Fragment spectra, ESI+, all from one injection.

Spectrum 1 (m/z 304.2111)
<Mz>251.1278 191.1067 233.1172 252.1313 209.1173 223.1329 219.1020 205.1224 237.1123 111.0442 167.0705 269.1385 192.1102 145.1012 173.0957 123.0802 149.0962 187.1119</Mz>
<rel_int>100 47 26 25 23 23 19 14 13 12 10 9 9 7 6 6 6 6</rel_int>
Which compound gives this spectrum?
Tentative composition C15H30NO5+. The call may need more than this one scan. Some main peaks are unassigned, so the spectrum may be mixed. It comes off at 329 s.

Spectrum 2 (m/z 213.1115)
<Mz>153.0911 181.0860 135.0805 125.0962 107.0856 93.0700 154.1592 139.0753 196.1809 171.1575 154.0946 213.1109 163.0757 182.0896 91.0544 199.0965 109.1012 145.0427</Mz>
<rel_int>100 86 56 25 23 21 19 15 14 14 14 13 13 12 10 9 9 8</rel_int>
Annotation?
C11H17O4+; most likely C11H16O4 as [M+H]+. No structure assigned. (p = 0.87). It comes off at 318 s.
Peak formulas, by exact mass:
- 213.1109: C11H17O4+ precursor
- 199.0965: C10H15O4+
- 181.0860: C10H13O3+
- 163.0757: C10H11O2+
- 153.0911: C9H13O2+
- 139.0753: C8H11O2+
- 135.0805: C9H11O+
- 125.0962: C8H13O+
- 109.1012: C8H13+
- 107.0856: C8H11+
- 93.0700: C7H9+
- 91.0544: C7H7+

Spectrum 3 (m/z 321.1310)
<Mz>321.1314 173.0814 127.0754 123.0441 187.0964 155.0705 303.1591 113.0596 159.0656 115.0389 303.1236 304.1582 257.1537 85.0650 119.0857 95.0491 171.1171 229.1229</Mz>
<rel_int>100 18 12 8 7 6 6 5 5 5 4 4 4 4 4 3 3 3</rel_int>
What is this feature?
Tentative composition C15H22NaO6+. (p = 0.80). It comes off at 340 s.
Peak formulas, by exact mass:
- 321.1314: C15H22NaO6+ precursor
- 229.1229: C15H17O2+
- 187.0964: C9H15O4+
- 173.0814: C8H13O4+
- 171.1171: C13H15+
- 159.0656: C7H11O4+
- 155.0705: C8H11O3+
- 127.0754: C7H11O2+
- 123.0441: C7H7O2+
- 119.0857: C9H11+
- 115.0389: C5H7O3+
- 113.0596: C6H9O2+
- 95.0491: C6H7O+
- 85.0650: C5H9O+

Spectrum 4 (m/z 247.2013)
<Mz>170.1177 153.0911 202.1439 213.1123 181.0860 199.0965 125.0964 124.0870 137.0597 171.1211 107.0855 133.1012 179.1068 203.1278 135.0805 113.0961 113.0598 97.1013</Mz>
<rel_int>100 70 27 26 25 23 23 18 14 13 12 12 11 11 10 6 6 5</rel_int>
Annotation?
Losses from the precursor: C2H7N to 202.1439. Fragments with one fitting formula: 97.1013 C7H13+. No confident formula. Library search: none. It comes off at 337 s.

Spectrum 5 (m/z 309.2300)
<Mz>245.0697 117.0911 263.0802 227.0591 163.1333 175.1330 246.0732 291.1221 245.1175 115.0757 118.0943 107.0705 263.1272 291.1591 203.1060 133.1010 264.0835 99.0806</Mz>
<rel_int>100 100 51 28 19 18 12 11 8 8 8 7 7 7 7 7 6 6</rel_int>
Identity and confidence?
Fragments with one fitting formula: 133.1010 C10H13+, 107.0705 C4H11O3+. No confident formula. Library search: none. It comes off at 323 s.

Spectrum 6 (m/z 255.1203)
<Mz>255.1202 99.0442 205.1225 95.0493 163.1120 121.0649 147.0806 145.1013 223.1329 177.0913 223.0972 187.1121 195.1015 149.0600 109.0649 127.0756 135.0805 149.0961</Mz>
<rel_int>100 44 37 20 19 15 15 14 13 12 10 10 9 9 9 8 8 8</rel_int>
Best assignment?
Tentative composition C11H20NaO5+. A better scan would help confirm this. (p = 0.74). It comes off at 331 s.
Peak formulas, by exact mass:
- 255.1202: C11H20NaO5+ precursor
- 195.1015: C11H15O3+
- 177.0913: C11H13O2+
- 163.1120: C11H15O+
- 149.0961: C10H13O+
- 149.0600: C9H9O2+
- 147.0806: C10H11O+
- 135.0805: C9H11O+
- 127.0756: C7H11O2+
- 121.0649: C8H9O+
- 109.0649: C7H9O+
- 99.0442: C5H7O2+
- 95.0493: C6H7O+

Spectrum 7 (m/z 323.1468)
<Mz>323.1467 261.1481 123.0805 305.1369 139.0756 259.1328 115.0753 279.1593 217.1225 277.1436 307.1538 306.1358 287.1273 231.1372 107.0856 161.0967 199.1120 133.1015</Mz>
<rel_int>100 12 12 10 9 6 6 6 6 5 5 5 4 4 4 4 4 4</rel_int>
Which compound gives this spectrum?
Losses from the precursor: H2O to 305.1369. Fragments with one fitting formula: 133.1015 C10H13+, 107.0856 C8H11+. No confident formula. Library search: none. It comes off at 325 s.

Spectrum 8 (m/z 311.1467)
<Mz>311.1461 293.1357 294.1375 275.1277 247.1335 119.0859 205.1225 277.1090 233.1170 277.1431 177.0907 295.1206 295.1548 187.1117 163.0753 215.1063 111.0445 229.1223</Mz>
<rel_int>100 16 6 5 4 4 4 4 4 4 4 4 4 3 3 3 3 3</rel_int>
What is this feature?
Tentative composition C14H24NaO6+. (p = 0.81). It comes off at 318 s.
Peak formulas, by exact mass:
- 311.1461: C14H24NaO6+ precursor
- 293.1357: C14H22NaO5+
- 233.1170: C14H17O3+
- 215.1063: C14H15O2+
- 205.1225: C13H17O2+
- 187.1117: C13H15O+
- 177.0907: C11H13O2+
- 163.0753: C10H11O2+
- 119.0859: C9H11+
- 111.0445: C6H7O2+

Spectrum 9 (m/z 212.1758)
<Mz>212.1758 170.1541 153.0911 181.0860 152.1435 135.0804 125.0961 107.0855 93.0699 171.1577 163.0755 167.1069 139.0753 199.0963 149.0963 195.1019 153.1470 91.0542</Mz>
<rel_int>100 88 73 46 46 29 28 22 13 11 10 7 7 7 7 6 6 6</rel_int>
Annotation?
Tentative composition C11H22N3O+. (p = 0.75). It comes off at 321 s.
Peak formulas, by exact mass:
- 212.1758: C11H22N3O+ precursor
- 170.1541: C10H20NO+
- 152.1435: C10H18N+
- 125.0961: C8H13O+
- 107.0855: C8H11+
- 93.0699: C7H9+
- 91.0542: C7H7+

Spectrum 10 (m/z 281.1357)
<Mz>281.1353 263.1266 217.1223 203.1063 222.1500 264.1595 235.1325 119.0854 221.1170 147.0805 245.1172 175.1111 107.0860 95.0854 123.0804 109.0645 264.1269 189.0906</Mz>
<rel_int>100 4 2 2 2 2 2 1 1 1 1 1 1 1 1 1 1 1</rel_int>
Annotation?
Tentative composition C13H22NaO5+. (p = 0.57). It comes off at 329 s.
Peak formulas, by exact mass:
- 281.1353: C13H22NaO5+ precursor
- 263.1266: C13H20NaO4+
- 221.1170: C13H17O3+
- 203.1063: C13H15O2+
- 189.0906: C12H13O2+
- 175.1111: C12H15O+
- 147.0805: C10H11O+
- 123.0804: C8H11O+
- 119.0854: C9H11+
- 109.0645: C7H9O+
- 107.0860: C8H11+
- 95.0854: C7H11+

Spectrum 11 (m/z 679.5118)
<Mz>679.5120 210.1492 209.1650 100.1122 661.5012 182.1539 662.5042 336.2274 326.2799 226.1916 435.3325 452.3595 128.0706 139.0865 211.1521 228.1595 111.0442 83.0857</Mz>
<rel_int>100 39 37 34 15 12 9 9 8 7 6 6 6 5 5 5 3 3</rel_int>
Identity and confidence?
Tentatively O=C1CCCCC(=O)NCCCCCCNC(=O)CCCCC(=O)NCCCCCCNC(=O)CCCCC(=O)NCCCCCCN1 or a related isomer (C36H66N6O6, [M+H]+). (p = 0.51). It comes off at 328 s.
Ranked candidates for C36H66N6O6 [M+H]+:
- O=C1CCCCC(=O)NCCCCCCNC(=O)CCCCC(=O)NCCCCCCNC(=O)CCCCC(=O)NCCCCCCN1 0.35
- none of these 0.65
Peak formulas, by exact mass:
- 679.5120: C36H67N6O6+ precursor
- 661.5012: C36H65N6O5+
- 452.3595: C24H46N5O3+
- 435.3325: C24H43N4O3+
- 336.2274: C18H30N3O3+
- 326.2799: C18H36N3O2+
- 228.1595: C12H22NO3+
- 226.1916: C12H24N3O+
- 210.1492: C12H20NO2+
- 209.1650: C12H21N2O+
- 182.1539: C11H20NO+
- 139.0865: C7H11N2O+
- 128.0706: C6H10NO2+
- 111.0442: C6H7O2+
- 100.1122: C6H14N+
- 83.0857: C6H11+

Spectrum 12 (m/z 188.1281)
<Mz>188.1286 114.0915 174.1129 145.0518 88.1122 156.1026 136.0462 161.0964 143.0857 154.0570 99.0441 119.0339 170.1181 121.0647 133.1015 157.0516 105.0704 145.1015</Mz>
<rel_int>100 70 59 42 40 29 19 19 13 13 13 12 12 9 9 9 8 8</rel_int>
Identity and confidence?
C9H18NO3+; most likely C9H17NO3 as [M+H]+. No structure assigned. (p = 0.82). It comes off at 331 s.
Peak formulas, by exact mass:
- 188.1286: C9H18NO3+ precursor
- 174.1129: C8H16NO3+
- 170.1181: C9H16NO2+
- 156.1026: C8H14NO2+
- 121.0647: C8H9O+
- 114.0915: C6H12NO+
- 105.0704: C8H9+
- 99.0441: C5H7O2+
- 88.1122: C5H14N+

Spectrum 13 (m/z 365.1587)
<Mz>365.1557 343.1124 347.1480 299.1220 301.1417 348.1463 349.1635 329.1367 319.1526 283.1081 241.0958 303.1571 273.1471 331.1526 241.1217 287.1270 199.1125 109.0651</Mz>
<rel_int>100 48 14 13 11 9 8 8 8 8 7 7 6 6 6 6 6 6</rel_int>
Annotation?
Losses from the precursor: H2O to 347.1480, 2 H2O to 329.1367, CH2O2 to 319.1526, CH2O2 + H2O to 301.1417. Fragments with one fitting formula: 109.0651 C7H9O+. No confident formula. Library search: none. It comes off at 324 s.

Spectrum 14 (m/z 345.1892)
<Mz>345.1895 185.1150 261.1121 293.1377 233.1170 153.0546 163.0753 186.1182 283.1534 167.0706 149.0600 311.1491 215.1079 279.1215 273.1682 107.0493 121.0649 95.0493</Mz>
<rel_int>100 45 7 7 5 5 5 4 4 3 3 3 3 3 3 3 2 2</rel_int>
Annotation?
Tentative composition C15H30NaO7+. This ion alone may not settle the call. (p = 0.53). It comes off at 332 s.
Peak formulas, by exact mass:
- 345.1895: C15H30NaO7+ precursor
- 273.1682: C12H26NaO5+
- 185.1150: C8H18NaO3+
- 167.0706: C9H11O3+
- 163.0753: C10H11O2+
- 153.0546: C8H9O3+
- 149.0600: C9H9O2+
- 121.0649: C8H9O+
- 107.0493: C7H7O+
- 95.0493: C6H7O+

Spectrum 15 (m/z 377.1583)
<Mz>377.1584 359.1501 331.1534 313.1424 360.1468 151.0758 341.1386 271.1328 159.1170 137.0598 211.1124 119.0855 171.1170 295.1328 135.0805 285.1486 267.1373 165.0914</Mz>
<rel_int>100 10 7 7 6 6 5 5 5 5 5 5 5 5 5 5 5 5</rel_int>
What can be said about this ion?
C20H25O7+; most likely C20H24O7 as [M+H]+. No structure assigned. (p = 0.83). It comes off at 331 s.
Ranked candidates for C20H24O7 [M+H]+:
- Shinjudilactone, CC1=CC(=O)C(O)C2(C)C1CC1OC(=O)CC3C(C)C4(O)C(=O)OCC13C42 0.06
- C=C1C(O)C2(O)OCC34C(CC5C(C)CC(=O)C(=O)C5(C)C23)OC(=O)CC14 0.04
- none of these 0.90
Peak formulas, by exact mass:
- 377.1584: C20H25O7+ precursor
- 359.1501: C20H23O6+
- 341.1386: C20H21O5+
- 331.1534: C19H23O5+
- 313.1424: C19H21O4+
- 295.1328: C19H19O3+
- 285.1486: C18H21O3+
- 271.1328: C17H19O3+
- 267.1373: C18H19O2+
- 211.1124: C15H15O+
- 171.1170: C13H15+
- 165.0914: C10H13O2+
- 159.1170: C12H15+
- 151.0758: C9H11O2+
- 137.0598: C8H9O2+
- 135.0805: C9H11O+
- 119.0855: C9H11+

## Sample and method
Source given for the study: environmental samples
Mass spectrometer: Q Exactive
Preparation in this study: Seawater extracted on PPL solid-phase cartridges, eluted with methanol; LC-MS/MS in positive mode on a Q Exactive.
Extract: PPL solid-phase extraction
Material: seawater dissolved organic matter
Method: positive mode
Title: Marine DOM Hawaii K-Bay Survey
